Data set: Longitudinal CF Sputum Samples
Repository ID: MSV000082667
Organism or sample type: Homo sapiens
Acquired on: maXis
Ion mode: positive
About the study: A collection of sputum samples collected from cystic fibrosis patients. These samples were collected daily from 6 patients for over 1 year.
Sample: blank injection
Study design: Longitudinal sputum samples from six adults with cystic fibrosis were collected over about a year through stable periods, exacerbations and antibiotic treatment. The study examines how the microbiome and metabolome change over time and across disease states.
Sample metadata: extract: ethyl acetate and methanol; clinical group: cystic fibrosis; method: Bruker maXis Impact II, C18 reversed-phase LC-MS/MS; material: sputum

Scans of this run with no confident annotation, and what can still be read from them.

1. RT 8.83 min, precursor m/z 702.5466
79.051 52
83.091 70
97.066 50
121.102 52 C9H13+
125.001 126
184.072 999
192.173 46 C13H22N+
198.958 64
248.243 50
279.270 50 C19H35O+
282.283 56
337.094 48
337.155 48 C18H26O4P+
337.278 70
339.058 52
339.291 565
340.298 135 C24H38N+
363.288 52 C23H39O3+
364.262 490
365.262 70
377.216 50
462.302 122
463.271 50
536.781 50
540.146 54
561.529 166
562.448 56
598.754 45
603.552 68
605.538 68
631.971 48
665.027 72
681.092 48
683.193 52
698.780 45
702.545 598 C39H77NO7P+ (precursor)
Annotation?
Tentative composition C39H77NO7P+. This scan alone may not settle the call.

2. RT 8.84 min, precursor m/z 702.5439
83.020 66
93.070 54 C7H9+
95.082 64
111.076 51
130.065 39
133.971 39
184.072 999
184.112 58 C13H14N+
185.077 69
230.037 54
266.286 107
279.268 66 C19H35O+
316.128 69 C14H23NO5P+
338.289 41
339.290 553 C21H39O3+
340.294 105
341.281 41 C24H37O+
341.306 45 C21H41O3+
364.261 127
364.901 47
391.275 45
392.980 47
438.301 47 C21H45NO6P+
443.283 52
460.675 47
480.846 43
522.798 51
561.529 56
563.534 159
605.553 77 C39H73O4+ (loss of H4NO3P)
635.615 54
643.360 67
644.005 43
653.205 66
654.864 41
702.544 410 C39H77NO7P+ (precursor)
What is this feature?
Tentative composition C39H77NO7P+.

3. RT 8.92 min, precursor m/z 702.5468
82.076 47
85.100 62 C6H13+
125.005 83
139.138 43
141.163 45 C10H21+
149.133 45 C11H17+
150.134 47
162.133 47
172.941 56
184.073 999
185.075 126
206.105 43
207.989 49
265.260 66
266.282 97 C18H36N+
280.220 41
282.959 54
285.298 47
308.294 54 C20H38NO+
314.687 41
325.092 52
339.288 452 C21H39O3+
340.291 194
364.262 244
365.268 93
420.286 60 C21H43NO5P+
435.264 54
511.755 50
513.187 60
561.531 206 C34H74O3P+
562.743 81
585.528 43
605.518 66
634.517 52 C35H73NO6P+ (loss of C4H4O)
635.263 54
702.545 403 C39H77NO7P+ (precursor)
Annotation?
Tentative composition C39H77NO7P+. This scan alone may not settle the call.

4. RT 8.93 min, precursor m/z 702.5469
95.084 42 C7H11+
111.115 42
121.089 50
125.006 54
135.113 42
184.071 999
185.071 75
196.071 56 C6H15NO4P+
205.100 38
279.270 70
280.279 42
339.230 57
339.288 478 C21H39O3+
340.294 269
364.264 356 C25H34NO+
365.258 38
375.213 42
391.771 70
392.289 56 C20H43NO4P+
421.288 43
463.302 59
464.298 40
508.963 73
551.702 42
561.524 198 C37H69O3+
562.537 83
565.558 57 C37H73O3+
566.557 43
588.142 43
605.402 49
605.552 115 C39H73O4+ (loss of H4NO3P)
629.285 42
644.013 132
644.994 52
646.881 45
702.543 413 C39H77NO7P+ (precursor)
What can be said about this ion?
Tentative composition C39H77NO7P+. This scan alone may not settle the call.

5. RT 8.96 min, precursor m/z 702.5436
123.115 71 C9H15+
125.003 71
139.115 58
151.149 55 C11H19+
184.073 999
217.115 51
278.909 49
279.273 67
295.288 51
308.733 71
337.249 49
339.294 675
340.295 202
353.076 80
360.194 60
364.269 280
365.261 51
384.233 73
386.255 58
447.058 69
462.293 87 C23H45NO6P+
506.707 60
531.728 73
543.051 53
561.519 340 C37H69O3+
562.281 73
562.529 104 C33H73NO3P+
579.662 49
579.968 75
596.794 51
603.685 73
605.542 204
619.325 60
641.493 60 C37H70O6P+ (loss of C2H7NO)
671.527 53
702.548 353 C39H77NO7P+ (precursor)
Best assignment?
Tentative composition C39H77NO7P+. Class: Glycerophospholipids.

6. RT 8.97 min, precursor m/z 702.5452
87.042 54
96.090 58
107.083 61
111.115 63 C8H15+
154.995 65
166.065 56 C12H8N+
179.183 58
183.917 65
184.074 999
239.240 54
264.135 56 C11H23NO4P+
265.256 89
279.272 78
339.292 746
340.294 240
364.258 147 C18H39NO4P+
367.210 54
371.256 65
377.204 58
456.995 61
462.309 182
463.299 63
521.216 104
526.852 69
541.199 65
561.521 305 C37H69O3+
562.530 110 C33H73NO3P+
605.547 121 C39H73O4+ (loss of H4NO3P)
634.989 56
641.602 54
643.982 61
651.240 54
661.941 63
675.492 54
692.847 82
702.535 575 C39H77NO7P+ (precursor)
What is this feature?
Tentative composition C39H77NO7P+.

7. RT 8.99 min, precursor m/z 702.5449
91.051 34
121.099 59
124.990 40
125.138 34
153.130 39
157.015 37
184.074 999
186.067 34
191.118 36
215.915 41
247.253 40
248.923 34
258.198 43
266.291 36
279.266 40 C19H35O+
280.278 76
339.290 528 C21H39O3+
340.294 91
341.303 76 C21H41O3+
364.256 99
438.300 46 C21H45NO6P+
462.286 63
463.283 48 C23H44O7P+
472.726 36
509.281 33
534.524 40 C35H68NO2+
554.092 36
556.884 50
561.523 159 C37H69O3+
562.528 139 C33H73NO3P+
567.776 34
604.576 54
605.547 79 C39H73O4+ (loss of H4NO3P)
673.654 50
699.511 36
702.542 261 C39H77NO7P+ (precursor)
Which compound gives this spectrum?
Tentative composition C39H77NO7P+.

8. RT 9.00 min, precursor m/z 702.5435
81.067 48
110.020 38
121.099 55
144.067 46 C6H10NO3+
150.098 36
184.072 999
185.077 135
189.090 38
204.994 44
217.154 56
266.278 41
279.267 130 C19H35O+
280.291 51
311.248 51
327.226 41 C15H36O5P+
339.256 102
339.294 487
340.291 195
364.230 87
364.256 143
364.314 67
395.253 43 C19H40O6P+
405.186 50
444.340 41
462.305 46
527.927 73
530.521 41
561.530 147
563.536 85 C37H71O3+
585.231 72
587.389 48
605.554 75 C39H73O4+ (loss of H4NO3P)
606.522 68 C34H73NO5P+ (loss of C5H4O2)
606.569 38
681.345 38
702.539 458 C39H77NO7P+ (precursor)
What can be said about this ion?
Tentative composition C39H77NO7P+. Class: Glycerophospholipids.

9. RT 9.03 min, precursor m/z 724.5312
81.068 185
95.046 72
97.064 64 C6H9O+
105.072 79
111.115 67
119.083 151
121.103 183
129.056 77
131.082 104
145.101 72 C11H13+
147.115 111 C11H15+
149.132 72 C11H17+
184.071 124
191.181 87
203.184 148
269.228 121 C20H29+
279.272 190
330.278 84 C22H36NO+
337.240 99
337.285 79
339.286 265 C21H39O3+
341.306 79 C21H41O3+
361.274 999 C23H37O3+
362.275 336
364.260 292
365.264 148
370.196 69 C15H33NO7P+
438.293 96 C21H45NO6P+
535.788 99
583.509 371 C39H67O3+
584.508 77
587.540 141 C39H71O3+
629.525 69
659.851 72
714.411 67
724.525 828 C41H75NO7P+ (precursor)
Annotation?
Tentative composition C41H75NO7P+.

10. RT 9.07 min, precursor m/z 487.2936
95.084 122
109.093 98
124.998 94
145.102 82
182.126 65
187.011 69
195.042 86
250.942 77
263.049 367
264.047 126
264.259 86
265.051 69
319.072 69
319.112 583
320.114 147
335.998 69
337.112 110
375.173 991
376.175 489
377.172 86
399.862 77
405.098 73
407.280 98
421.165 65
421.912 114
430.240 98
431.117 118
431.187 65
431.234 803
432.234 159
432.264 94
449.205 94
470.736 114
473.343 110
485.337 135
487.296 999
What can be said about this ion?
Tentative composition C29H44O4P+. This scan alone may not settle the call.

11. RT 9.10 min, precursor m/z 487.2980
95.083 58
183.081 48 C13H11O+
229.203 50
238.964 33
250.179 38
263.048 382
264.050 98
264.239 38
265.054 67
274.102 58
307.900 52
319.102 446
320.115 125
320.162 65
352.965 60
358.075 56
362.808 69
375.173 565 C21H28O4P+
376.094 33
376.172 71
376.200 63
417.191 63
431.151 52
431.193 98
431.235 839 C25H36O4P+ (loss of C4H8)
432.248 90
433.239 63
440.759 38
459.713 50
468.244 38
468.744 54
469.263 92
473.374 48
479.189 40
485.298 38
487.296 999 C29H44O4P+ (precursor)
Identity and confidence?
Likely formula C29H43O4P ([M+H]+, ion C29H44O4P+). This scan alone may not settle the call.
Ranked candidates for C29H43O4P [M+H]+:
  CC(C)(C)c1cc2c(c(C(C)(C)C)c1)OP(=O)(O)Oc1c(cc(C(C)(C)C)cc1C(C)(C)C)C2, p=0.31
  something else, p=0.69

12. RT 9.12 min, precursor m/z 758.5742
98.982 25
104.106 30
153.126 28
166.061 39
184.074 999
185.074 67
252.260 40
264.270 94 C18H34N+
265.259 34
265.283 25
274.098 27
292.107 50
313.278 29
320.311 26
323.355 23
339.292 177
347.156 27
366.142 46
392.296 43
421.312 34
436.285 28
462.292 36
501.838 25
520.766 37
577.475 24
578.520 26
615.562 38
616.846 29
617.589 54 C41H77O3+
619.601 61 C41H79O3+
692.256 27
710.185 26
755.560 37
756.536 24
756.596 108
758.578 324
Which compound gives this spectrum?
Tentatively the lipid PC 34:2 (C42H80NO8P, [M+H]+). This scan alone may not settle the call.

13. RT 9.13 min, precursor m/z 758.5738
121.097 23
123.120 35
125.000 75 C2H6O4P+
138.057 27
155.173 25
160.039 26
184.027 65
184.073 999
185.069 53
204.083 44
247.240 26
274.081 23
282.273 37
284.285 30
286.903 27
292.103 30
322.349 34
337.266 34
339.286 117 C21H39O3+
420.322 31
462.296 27
502.503 25
520.500 50
577.514 66
613.555 24
614.561 31
615.613 26
617.578 44
618.588 49
645.037 23
713.900 39
741.428 31
754.556 30
756.569 65
756.606 86
758.579 353
Identity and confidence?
Likely the lipid PC 34:2 (C42H80NO8P, [M+H]+). This scan alone may not settle the call.

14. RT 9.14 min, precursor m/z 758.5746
95.087 31
96.042 25
104.105 22
121.103 29
124.997 62
138.052 26
167.033 26
184.073 999
185.968 23
214.070 23
264.269 61 C18H34N+
274.088 79
292.105 30
335.343 30
337.274 47 C21H37O3+
339.284 161
341.288 40
343.037 30
361.276 34
364.299 25
366.139 31
463.324 26
530.196 25
547.284 29
613.546 29
614.550 31
617.573 38
618.591 66
653.284 24
691.351 24
713.347 28
739.007 27
754.570 37
755.604 48
756.587 76
758.566 393 C42H81NO8P+ (precursor)
Best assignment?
Tentative composition C42H81NO8P+.

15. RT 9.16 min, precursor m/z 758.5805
83.086 31
124.999 34
129.098 26
184.073 999
186.079 52
264.269 30
274.096 31
275.277 21
285.903 27
292.104 42 C10H19N3O5P+
309.305 21
335.324 44
337.271 27
338.088 23
339.285 104
340.290 25
363.286 26
366.133 31
420.317 61
463.301 27
524.345 23
615.566 52
617.589 49
618.571 37
619.601 49
620.643 26
646.556 21
648.962 31
661.263 24
694.585 25
697.212 26
703.027 24
755.561 25
756.545 38
756.594 59
758.582 436 C41H81N3O7P+ (precursor)
What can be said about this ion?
Tentatively the lipid SM 36:4;O3 (C41H77N2O7P, [M+NH4]+).

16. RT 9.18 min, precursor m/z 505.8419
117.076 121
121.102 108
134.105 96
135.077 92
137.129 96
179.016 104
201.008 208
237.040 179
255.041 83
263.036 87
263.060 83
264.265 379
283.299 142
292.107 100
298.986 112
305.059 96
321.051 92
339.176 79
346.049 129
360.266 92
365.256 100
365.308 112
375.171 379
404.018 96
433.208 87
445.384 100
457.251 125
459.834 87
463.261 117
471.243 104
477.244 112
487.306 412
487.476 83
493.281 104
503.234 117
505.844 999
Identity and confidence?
Losses from the precursor: CH2O2 to 459.834.
